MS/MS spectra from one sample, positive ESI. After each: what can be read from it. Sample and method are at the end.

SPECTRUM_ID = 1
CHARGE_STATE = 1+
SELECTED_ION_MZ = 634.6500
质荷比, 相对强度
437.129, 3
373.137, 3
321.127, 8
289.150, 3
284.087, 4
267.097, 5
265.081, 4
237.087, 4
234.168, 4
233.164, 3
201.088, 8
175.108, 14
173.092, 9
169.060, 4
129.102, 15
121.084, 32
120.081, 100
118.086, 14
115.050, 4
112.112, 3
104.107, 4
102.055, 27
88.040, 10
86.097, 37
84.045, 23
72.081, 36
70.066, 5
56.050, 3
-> Tentative formulas, best first: C42H84NO2+, score 0.50. If C42H84NO2+: fragments: 120.081 C8H10N+, 118.086 C5H12NO2+, 104.107 C5H14NO+, 102.055 C4H8NO2+, 88.040 C3H6NO2+, 86.097 C5H12N+, 84.045 C4H6NO+, 72.081 C4H10N+, 70.066 C4H8N+. It comes off at 3.5 min.

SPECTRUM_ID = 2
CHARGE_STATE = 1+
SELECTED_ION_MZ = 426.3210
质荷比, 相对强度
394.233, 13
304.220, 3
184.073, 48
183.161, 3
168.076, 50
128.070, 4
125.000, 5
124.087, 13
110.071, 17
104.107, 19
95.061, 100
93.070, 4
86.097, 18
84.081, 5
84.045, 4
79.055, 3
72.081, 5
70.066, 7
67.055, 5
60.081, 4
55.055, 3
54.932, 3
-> Small ions: 104.107 C5H14NO+, 95.061 C5H7N2+, 86.097 C5H12N+, 84.081 C5H10N+, 70.066 C4H8N+. It comes off at 3.6 min.

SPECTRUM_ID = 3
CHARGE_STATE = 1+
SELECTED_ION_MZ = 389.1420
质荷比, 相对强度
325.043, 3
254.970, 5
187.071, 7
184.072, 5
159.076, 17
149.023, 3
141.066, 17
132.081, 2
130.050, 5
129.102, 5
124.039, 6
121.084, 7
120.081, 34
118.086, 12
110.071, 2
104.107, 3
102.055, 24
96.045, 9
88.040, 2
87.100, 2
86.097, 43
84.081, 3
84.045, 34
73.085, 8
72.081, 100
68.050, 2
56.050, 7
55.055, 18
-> Small ions: 120.081 C8H10N+, 118.086 C5H12NO2+, 102.055 C4H8NO2+, 86.097 C5H12N+, 84.045 C4H6NO+, 72.081 C4H10N+, 56.050 C3H6N+, 55.055 C4H7+. It comes off at 3.6 min.

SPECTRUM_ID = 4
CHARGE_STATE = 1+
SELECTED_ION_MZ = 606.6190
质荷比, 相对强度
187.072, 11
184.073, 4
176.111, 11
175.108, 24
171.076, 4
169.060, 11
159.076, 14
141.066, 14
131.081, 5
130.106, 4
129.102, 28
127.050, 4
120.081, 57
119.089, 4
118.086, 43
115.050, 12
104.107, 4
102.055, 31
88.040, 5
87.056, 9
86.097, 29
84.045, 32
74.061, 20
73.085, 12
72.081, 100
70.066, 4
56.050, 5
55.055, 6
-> Tentative formulas, best first: C40H80NO2+, score 0.41. Small ions: 120.081 C8H10N+, 118.086 C5H12NO2+, 102.055 C4H8NO2+, 87.056 C3H7N2O+, 86.097 C5H12N+, 84.045 C4H6NO+, 74.061 C3H8NO+, 72.081 C4H10N+, 55.055 C4H7+. It comes off at 3.6 min.

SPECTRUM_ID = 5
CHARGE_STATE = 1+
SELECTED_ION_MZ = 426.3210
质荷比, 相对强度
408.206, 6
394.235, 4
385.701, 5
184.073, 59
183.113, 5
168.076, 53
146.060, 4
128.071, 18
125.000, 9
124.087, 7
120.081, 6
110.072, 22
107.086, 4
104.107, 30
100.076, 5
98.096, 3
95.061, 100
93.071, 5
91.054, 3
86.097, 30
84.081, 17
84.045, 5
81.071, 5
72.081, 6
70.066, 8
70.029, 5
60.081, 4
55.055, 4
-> Small ions: 120.081 C8H10N+, 104.107 C5H14NO+, 95.061 C5H7N2+, 86.097 C5H12N+, 84.081 C5H10N+, 81.071 C6H9+, 72.081 C4H10N+, 70.066 C4H8N+. It comes off at 3.6 min.

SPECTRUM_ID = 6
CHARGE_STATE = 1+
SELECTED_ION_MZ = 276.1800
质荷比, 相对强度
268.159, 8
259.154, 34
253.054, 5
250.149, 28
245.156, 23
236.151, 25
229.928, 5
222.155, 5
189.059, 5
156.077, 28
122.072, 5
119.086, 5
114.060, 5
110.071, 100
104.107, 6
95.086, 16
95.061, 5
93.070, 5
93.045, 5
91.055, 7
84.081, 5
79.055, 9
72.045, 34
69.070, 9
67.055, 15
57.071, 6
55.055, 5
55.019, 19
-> Ion C13H26NO5+, likely [M+H]+ of C13H25NO5; structure open. A better scan would help confirm this. It comes off at 3.6 min.
Peaks:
- 55.019 C3H3O+
- 55.055 C4H7+
- 57.071 C4H9+
- 67.055 C5H7+
- 69.070 C5H9+
- 72.045 C3H6NO+
- 79.055 C6H7+
- 84.081 C5H10N+
- 91.055 C7H7+
- 93.070 C7H9+
- 95.086 C7H11+
- 104.107 C5H14NO+
- 119.086 C9H11+
- 236.151 C10H22NO5+ loss of C3H4
- 259.154 C13H23O5+ loss of NH3

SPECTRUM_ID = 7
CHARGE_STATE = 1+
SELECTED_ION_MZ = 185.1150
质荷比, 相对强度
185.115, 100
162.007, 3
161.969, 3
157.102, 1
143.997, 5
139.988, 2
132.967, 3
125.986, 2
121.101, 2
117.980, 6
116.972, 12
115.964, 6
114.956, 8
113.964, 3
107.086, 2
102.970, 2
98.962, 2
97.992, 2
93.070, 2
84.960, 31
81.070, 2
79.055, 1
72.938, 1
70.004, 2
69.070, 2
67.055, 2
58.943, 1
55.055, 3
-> Likely inorganic or metal-containing ion. A better scan would help confirm this. It comes off at 3.6 min.

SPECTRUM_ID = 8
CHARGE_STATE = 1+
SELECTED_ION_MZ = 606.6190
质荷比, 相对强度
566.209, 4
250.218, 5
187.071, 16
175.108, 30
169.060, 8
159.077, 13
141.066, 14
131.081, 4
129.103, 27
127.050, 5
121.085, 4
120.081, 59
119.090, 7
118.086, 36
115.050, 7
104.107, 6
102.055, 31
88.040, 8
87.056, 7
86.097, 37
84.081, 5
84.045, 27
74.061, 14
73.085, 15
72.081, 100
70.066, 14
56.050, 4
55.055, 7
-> Tentative formulas, best first: C40H80NO2+, score 0.48. Small ions: 120.081 C8H10N+, 118.086 C5H12NO2+, 104.107 C5H14NO+, 102.055 C4H8NO2+, 88.040 C3H6NO2+, 87.056 C3H7N2O+, 86.097 C5H12N+, 84.045 C4H6NO+, 74.061 C3H8NO+, 72.081 C4H10N+, 70.066 C4H8N+, 55.055 C4H7+. It comes off at 3.6 min.

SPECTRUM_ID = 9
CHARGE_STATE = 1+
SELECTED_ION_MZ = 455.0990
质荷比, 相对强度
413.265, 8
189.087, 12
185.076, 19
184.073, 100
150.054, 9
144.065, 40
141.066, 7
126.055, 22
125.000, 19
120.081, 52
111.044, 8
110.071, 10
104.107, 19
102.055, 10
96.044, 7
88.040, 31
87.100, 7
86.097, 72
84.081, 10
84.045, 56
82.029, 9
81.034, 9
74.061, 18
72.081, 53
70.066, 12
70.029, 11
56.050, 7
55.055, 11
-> Small ions: 104.107 C5H14NO+, 102.055 C4H8NO2+, 88.040 C3H6NO2+, 86.097 C5H12N+, 84.081 C5H10N+, 84.045 C4H6NO+, 82.029 C4H4NO+, 74.061 C3H8NO+, 72.081 C4H10N+, 70.066 C4H8N+, 70.029 C3H4NO+, 56.050 C3H6N+, 55.055 C4H7+. It comes off at 3.6 min.

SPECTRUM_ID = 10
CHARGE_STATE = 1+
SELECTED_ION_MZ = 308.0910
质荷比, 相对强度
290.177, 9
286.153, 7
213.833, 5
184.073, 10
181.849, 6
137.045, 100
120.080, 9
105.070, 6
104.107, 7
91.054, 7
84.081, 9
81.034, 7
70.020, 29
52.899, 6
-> Small ions: 104.107 C5H14NO+, 91.054 C7H7+, 84.081 C5H10N+. It comes off at 3.6 min.

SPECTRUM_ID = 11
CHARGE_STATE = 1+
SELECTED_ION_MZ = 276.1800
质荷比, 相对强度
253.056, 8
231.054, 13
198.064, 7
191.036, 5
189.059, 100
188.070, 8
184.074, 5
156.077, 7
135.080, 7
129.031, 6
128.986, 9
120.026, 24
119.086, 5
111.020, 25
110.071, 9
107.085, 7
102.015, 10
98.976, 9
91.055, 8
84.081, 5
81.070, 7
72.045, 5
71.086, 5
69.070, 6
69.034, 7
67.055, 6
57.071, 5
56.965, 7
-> Small ions: 119.086 C9H11+, 91.055 C7H7+, 84.081 C5H10N+, 81.070 C6H9+, 72.045 C3H6NO+, 69.070 C5H9+, 67.055 C5H7+. It comes off at 3.6 min.

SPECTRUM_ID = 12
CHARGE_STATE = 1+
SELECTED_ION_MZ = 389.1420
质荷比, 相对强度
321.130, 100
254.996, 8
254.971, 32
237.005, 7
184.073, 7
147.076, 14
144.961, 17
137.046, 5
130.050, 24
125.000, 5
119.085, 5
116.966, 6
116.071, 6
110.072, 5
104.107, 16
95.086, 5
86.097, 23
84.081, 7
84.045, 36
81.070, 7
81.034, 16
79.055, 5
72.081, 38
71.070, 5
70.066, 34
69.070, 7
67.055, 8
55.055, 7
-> Small ions: 116.071 C5H10NO2+, 104.107 C5H14NO+, 86.097 C5H12N+, 84.081 C5H10N+, 84.045 C4H6NO+, 81.070 C6H9+, 79.055 C6H7+, 72.081 C4H10N+, 70.066 C4H8N+, 69.070 C5H9+, 67.055 C5H7+, 55.055 C4H7+. It comes off at 3.6 min.

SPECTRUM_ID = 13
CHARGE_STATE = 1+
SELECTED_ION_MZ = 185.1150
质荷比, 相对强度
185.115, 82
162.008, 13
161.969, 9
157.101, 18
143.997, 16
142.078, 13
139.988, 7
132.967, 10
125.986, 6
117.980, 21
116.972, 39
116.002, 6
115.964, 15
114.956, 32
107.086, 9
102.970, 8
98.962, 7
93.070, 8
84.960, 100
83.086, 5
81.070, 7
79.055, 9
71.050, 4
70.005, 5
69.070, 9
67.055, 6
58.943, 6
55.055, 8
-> Likely inorganic or metal-containing ion. A better scan would help confirm this. It comes off at 3.6 min.

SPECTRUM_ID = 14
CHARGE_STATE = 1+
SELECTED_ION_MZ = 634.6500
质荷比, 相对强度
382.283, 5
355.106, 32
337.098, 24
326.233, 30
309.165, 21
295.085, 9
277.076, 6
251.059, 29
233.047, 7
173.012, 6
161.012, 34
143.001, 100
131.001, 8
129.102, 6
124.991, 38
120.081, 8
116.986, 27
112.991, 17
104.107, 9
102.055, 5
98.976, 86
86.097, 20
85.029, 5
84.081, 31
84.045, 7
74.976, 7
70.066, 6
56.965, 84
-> Small ions: 104.107 C5H14NO+, 102.055 C4H8NO2+, 86.097 C5H12N+, 85.029 C4H5O2+, 84.081 C5H10N+, 84.045 C4H6NO+, 70.066 C4H8N+. It comes off at 3.6 min.

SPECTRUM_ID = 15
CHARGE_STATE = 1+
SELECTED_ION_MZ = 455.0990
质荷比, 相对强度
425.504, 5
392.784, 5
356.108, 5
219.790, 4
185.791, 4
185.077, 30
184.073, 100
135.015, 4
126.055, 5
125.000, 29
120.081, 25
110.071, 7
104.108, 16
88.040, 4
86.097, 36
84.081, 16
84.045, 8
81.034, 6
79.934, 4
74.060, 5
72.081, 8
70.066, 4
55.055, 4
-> Small ions: 104.108 C5H14NO+, 86.097 C5H12N+, 84.081 C5H10N+, 84.045 C4H6NO+, 74.060 C3H8NO+, 72.081 C4H10N+. It comes off at 3.6 min.

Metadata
Organism: Papio
Mass spectrometer: Q Exactive
Preparation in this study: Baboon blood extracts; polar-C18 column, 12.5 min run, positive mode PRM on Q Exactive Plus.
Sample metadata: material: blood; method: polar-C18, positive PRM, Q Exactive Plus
Study: Massive UTEP BB Pos PRM 04192019
Repository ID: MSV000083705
